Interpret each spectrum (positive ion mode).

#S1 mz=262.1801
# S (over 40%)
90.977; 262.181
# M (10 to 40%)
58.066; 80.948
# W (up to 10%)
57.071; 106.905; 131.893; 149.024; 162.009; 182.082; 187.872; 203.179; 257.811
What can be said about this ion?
Ion formula probably C16H24NO2+. This ion alone may not settle the call. Elutes at 6.2 min.

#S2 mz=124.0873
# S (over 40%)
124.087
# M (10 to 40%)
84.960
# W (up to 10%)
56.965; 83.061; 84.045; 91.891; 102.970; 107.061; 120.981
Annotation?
Ion formula probably C6H10N3+. The call may need more than this one scan. Elutes at 6.2 min.

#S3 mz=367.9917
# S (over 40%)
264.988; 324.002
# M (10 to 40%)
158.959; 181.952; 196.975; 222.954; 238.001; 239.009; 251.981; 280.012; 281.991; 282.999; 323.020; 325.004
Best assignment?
Reads as metal adduct ion. Elutes at 6.2 min.

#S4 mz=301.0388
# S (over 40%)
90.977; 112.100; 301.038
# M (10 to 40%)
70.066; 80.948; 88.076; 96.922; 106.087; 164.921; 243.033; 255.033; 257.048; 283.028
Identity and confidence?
Mass differences fit H2O to 283.028, CO2 to 257.048, CH2O2 to 255.033. By mass alone: 88.076 C4H10NO+, 70.066 C4H8N+. Possible markers: 70.066 (proline immonium). Elutes at 6.2 min.

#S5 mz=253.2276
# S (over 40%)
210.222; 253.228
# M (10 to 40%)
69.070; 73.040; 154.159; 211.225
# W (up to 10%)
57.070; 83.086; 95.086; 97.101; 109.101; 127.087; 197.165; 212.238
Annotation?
Ion formula probably C15H29N2O+. This scan alone may not settle the call. Elutes at 6.2 min.
Annotated peaks: 57.070 C4H9+ loss of C11H20N2O | 69.070 C5H9+ loss of C10H20N2O | 73.040 C2H5N2O+ loss of C13H24 | 83.086 C6H11+ loss of C9H18N2O | 95.086 C7H11+ loss of C8H18N2O | 97.101 C7H13+ loss of C8H16N2O | 109.101 C8H13+ loss of C7H16N2O | 127.087 C6H11N2O+ loss of C9H18 | 154.159 C10H20N+ loss of C5H9NO | 197.165 C11H21N2O+ loss of C4H8 | 210.222 C14H28N+ loss of HNCO | 253.228 C15H29N2O+ precursor

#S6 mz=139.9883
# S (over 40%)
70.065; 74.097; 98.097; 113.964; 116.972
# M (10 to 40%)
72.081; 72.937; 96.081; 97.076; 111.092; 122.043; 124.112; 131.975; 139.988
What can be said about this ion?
Reads as inorganic or metal-containing ion. This scan alone may not settle the call. Elutes at 6.2 min.

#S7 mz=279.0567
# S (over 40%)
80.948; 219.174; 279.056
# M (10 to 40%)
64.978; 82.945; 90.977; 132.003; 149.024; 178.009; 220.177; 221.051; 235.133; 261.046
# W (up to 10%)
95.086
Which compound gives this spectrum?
Mass differences fit H2O to 261.046. Elutes at 6.3 min.

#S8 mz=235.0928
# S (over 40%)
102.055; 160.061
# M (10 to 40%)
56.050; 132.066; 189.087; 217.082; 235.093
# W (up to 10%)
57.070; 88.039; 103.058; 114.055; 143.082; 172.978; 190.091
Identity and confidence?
Likely Ethylenediaminetriacetic acid, O=C(O)CNCCN(CC(=O)O)CC(=O)O (C8H14N2O6, [M+H]+). Likely class: Carboxylic acids and derivatives. Elutes at 6.3 min.
Possible structures for C8H14N2O6 [M+H]+ (probability): 71% Ethylenediaminetriacetic acid, O=C(O)CNCCN(CC(=O)O)CC(=O)O | 29% none of these
Annotated peaks: 56.050 C3H6N+ loss of C5H9NO6 | 102.055 C4H8NO2+ from *CCNCC(=O)O | 114.055 C5H8NO2+ loss of C3H7NO4 | 132.066 C5H10NO3+ loss of C3H5NO3 | 160.061 C6H10NO4+ from *CCN(CC(=O)O)CC(=O)O | 189.087 C7H13N2O4+ loss of CH2O2 | 217.082 C8H13N2O5+ loss of H2O | 235.093 C8H15N2O6+ precursor

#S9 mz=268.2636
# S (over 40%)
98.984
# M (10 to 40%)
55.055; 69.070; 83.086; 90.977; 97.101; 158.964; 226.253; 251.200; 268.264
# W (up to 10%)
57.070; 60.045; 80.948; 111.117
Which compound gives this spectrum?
Ion formula probably C17H34NO+. This scan alone may not settle the call. Some main peaks are unassigned, so the spectrum may be mixed. Elutes at 6.3 min.

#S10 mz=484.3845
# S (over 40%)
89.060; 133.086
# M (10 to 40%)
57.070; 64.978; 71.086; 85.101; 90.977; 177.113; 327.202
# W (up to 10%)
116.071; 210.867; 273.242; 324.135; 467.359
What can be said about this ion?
[M+NH4]+ of C24H50O8; a weak lead is CCCCCCCCCCOCCOCCOCCOCCOCCOCCOCCO or something close to it. Likely class: Organooxygen compounds. Elutes at 6.4 min.
Possible structures for C24H50O8 [M+NH4]+ (probability): 66% CCCCCCCCCCOCCOCCOCCOCCOCCOCCOCCO | 34% none of these
Annotated peaks: 57.070 C4H9+ | 71.086 C5H11+ | 85.101 C6H13+ | 89.060 C4H9O2+ | 133.086 C6H13O3+ | 177.113 C8H17O4+ | 327.202 C14H31O8+ loss of C10H23N | 467.359 C24H51O8+ loss of NH3

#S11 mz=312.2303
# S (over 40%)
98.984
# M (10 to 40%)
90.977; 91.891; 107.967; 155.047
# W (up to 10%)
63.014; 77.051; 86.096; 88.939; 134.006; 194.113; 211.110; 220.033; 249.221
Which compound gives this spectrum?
Ion C14H35NO4P+, likely [M+NH4]+ of C14H31O4P; structure open. Elutes at 6.4 min.
Possible structures for C14H31O4P [M+NH4]+ (probability): 27% dibutyl hexyl phosphate, CCCCCCOP(=O)(OCCCC)OCCCC | 73% none of these
Annotated peaks: 98.984 H4O4P+ | 155.047 C4H12O4P+ loss of C10H23N | 211.110 C8H20O4P+ loss of C6H15N

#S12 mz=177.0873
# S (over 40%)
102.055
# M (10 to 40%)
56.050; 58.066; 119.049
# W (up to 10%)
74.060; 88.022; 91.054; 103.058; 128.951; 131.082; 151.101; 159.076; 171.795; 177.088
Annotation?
Likely Ethylenediaminediacetic acid, O=C(O)CNCCNCC(=O)O (C6H12N2O4, [M+H]+). Likely class: Carboxylic acids and derivatives. Elutes at 6.4 min.
Possible structures for C6H12N2O4 [M+H]+ (probability): 71% Ethylenediaminediacetic acid, O=C(O)CNCCNCC(=O)O | 11% 2-[2-aminoethyl(carboxymethyl)amino]acetic acid, NCCN(CC(=O)O)CC(=O)O | 18% none of these
Annotated peaks: 56.050 C3H6N+ loss of C3H7NO4 | 58.066 C3H8N+ loss of C3H5NO4 | 102.055 C4H8NO2+ from *CCNCC(=O)O | 131.082 C5H11N2O2+ loss of CH2O2 | 177.088 C6H13N2O4+ precursor

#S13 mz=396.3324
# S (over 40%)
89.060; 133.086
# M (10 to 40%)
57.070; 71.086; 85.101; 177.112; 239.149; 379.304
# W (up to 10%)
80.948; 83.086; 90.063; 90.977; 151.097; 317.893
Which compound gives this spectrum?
[M+NH4]+ of C20H42O6; a weak lead is 2-[2-[2-[2-(2-decoxyethoxy)ethoxy]ethoxy]ethoxy]ethanol, CCCCCCCCCCOCCOCCOCCOCCOCCO or something close to it. Likely class: Organooxygen compounds. Elutes at 6.4 min.
Possible structures for C20H42O6 [M+NH4]+ (probability): 51% 2-[2-[2-[2-(2-decoxyethoxy)ethoxy]ethoxy]ethoxy]ethanol, CCCCCCCCCCOCCOCCOCCOCCOCCO | 6% CCCCC(C)CCCCOCCOCCOCCOCCOCCO | 5% CCCCCCC(C)CCOCCOCCOCCOCCOCCO | 4% CC(C)CCCCCCCOCCOCCOCCOCCOCCO | 4% CCCCCC(C)CCCOCCOCCOCCOCCOCCO | 30% none of these
Annotated peaks: 57.070 C4H9+ | 71.086 C5H11+ | 83.086 C6H11+ | 85.101 C6H13+ | 89.060 C4H9O2+ | 133.086 C6H13O3+ | 151.097 C6H15O4+ | 177.112 C8H17O4+ | 239.149 C10H23O6+ loss of C10H23N

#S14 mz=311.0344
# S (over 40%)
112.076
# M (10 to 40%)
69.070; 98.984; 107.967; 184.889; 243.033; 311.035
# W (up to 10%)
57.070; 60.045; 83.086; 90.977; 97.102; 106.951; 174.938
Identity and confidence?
By mass alone: 69.070 C5H9+, 60.045 C2H6NO+, 57.070 C4H9+. Elutes at 6.4 min.

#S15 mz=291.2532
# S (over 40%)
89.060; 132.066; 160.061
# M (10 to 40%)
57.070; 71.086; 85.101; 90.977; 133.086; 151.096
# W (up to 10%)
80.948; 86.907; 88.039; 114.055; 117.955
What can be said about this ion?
The ion is C16H35O4+. Some main peaks are unassigned, so the spectrum may be mixed. Elutes at 6.4 min.

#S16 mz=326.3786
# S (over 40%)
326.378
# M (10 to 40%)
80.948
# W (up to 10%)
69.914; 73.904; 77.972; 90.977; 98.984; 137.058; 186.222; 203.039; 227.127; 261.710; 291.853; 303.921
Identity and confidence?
The ion is C22H48N+. This scan alone may not settle the call. Elutes at 6.4 min.

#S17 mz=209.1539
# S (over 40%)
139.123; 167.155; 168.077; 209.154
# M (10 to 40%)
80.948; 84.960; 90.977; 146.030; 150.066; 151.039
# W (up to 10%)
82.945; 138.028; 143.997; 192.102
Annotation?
Ion formula probably C13H21O2+. The call may need more than this one scan. Some main peaks are unassigned, so the spectrum may be mixed. Elutes at 6.4 min.

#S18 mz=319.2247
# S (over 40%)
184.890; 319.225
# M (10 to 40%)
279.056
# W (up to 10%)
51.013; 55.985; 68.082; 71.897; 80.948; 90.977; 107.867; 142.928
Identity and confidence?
The ion is C18H32NaO3+. This ion alone may not settle the call. Elutes at 6.5 min.

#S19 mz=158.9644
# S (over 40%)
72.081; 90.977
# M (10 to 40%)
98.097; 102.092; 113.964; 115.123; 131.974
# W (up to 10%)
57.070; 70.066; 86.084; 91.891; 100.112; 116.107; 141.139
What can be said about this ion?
Reads as inorganic or metal-containing ion. This scan alone may not settle the call. Elutes at 6.5 min.

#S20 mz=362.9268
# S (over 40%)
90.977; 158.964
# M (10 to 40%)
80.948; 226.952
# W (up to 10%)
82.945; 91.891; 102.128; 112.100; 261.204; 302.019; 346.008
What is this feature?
Reads as inorganic or metal-containing ion. Elutes at 6.5 min.

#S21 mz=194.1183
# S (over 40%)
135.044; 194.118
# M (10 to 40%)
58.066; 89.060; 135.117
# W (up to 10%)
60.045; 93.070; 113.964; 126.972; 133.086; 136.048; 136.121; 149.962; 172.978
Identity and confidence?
Ion formula probably C11H16NO2+. Elutes at 6.5 min.
Possible structures (probability): 30% (3-carboxyphenyl)methyl-trimethylazanium, C[N+](C)(C)Cc1cccc(C(=O)O)c1 as [M]+ | 17% (4-carboxyphenyl)methyl-trimethylazanium, C[N+](C)(C)Cc1ccc(C(=O)O)cc1 as [M]+ | 7% 1,3-Benzodioxolylbutanamine, CCC(N)Cc1ccc2c(c1)OCO2 as [M+H]+ | 46% none of these
Annotated peaks: 58.066 C3H8N+ loss of C8H8O2 | 60.045 C2H6NO+ loss of C9H10O | 93.070 C7H9+ loss of C4H7NO2 | 135.044 C8H7O2+ loss of C3H9N | 135.117 C10H15+ loss of CHNO2 | 194.118 C11H16NO2+ precursor

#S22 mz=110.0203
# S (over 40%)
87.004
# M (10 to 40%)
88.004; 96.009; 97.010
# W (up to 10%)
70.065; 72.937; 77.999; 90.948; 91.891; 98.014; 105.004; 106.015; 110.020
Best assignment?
Reads as magnesium adduct ion (MgC2H4N3O+). Elutes at 6.5 min.

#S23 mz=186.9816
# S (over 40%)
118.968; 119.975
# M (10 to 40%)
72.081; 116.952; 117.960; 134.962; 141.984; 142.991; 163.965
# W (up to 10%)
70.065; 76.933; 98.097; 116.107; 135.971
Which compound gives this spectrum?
Reads as inorganic or metal-containing ion. Elutes at 6.5 min.

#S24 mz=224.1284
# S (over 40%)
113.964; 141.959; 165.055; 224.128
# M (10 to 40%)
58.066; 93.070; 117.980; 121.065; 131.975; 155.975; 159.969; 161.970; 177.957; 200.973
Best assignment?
Ion formula probably C12H18NO3+. The call may need more than this one scan. Some main peaks are unassigned, so the spectrum may be mixed. Elutes at 6.5 min.

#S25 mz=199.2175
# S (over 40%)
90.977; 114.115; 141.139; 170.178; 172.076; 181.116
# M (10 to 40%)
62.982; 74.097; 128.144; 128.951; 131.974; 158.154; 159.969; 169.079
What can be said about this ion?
By mass alone: 141.139 C8H17N2+, 128.144 C8H18N+, 74.097 C4H12N+. Elutes at 6.6 min.

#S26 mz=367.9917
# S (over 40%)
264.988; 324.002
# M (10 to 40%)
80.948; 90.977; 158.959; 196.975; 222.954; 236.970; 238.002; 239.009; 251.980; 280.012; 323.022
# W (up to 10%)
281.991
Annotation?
Reads as metal adduct ion. Elutes at 6.6 min.

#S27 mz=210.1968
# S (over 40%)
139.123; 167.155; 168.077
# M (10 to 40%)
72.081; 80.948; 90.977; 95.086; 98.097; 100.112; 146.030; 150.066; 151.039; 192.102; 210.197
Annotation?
Ion formula probably C12H24N3+. Elutes at 6.6 min.
Annotated peaks: 72.081 C4H10N+ loss of C8H14N2 | 95.086 C7H11+ loss of C5H13N3 | 98.097 C6H12N+ loss of C6H12N2 | 100.112 C6H14N+ loss of C6H10N2 | 139.123 C8H15N2+ loss of C4H9N | 167.155 C10H19N2+ loss of C2H5N | 210.197 C12H24N3+ precursor

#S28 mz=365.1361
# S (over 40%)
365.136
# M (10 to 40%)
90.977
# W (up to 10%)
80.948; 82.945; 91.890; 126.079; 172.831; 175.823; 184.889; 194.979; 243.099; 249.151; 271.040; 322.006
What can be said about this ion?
Ion formula probably C20H22NaO5+. This ion alone may not settle the call. Elutes at 6.6 min.

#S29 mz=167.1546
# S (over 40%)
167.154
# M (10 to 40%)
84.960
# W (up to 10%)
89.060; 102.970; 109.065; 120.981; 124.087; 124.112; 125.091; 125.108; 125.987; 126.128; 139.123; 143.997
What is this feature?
Ion formula probably C10H19N2+. The call may need more than this one scan. Elutes at 6.6 min.

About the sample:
Organism: Rattus norvegicus
Acquired on: Q Exactive
This injection: sex: female
Project: Nicotine Feeding Response Metabolomics
Tags: nicotine, untargetted metabolomics
Accession: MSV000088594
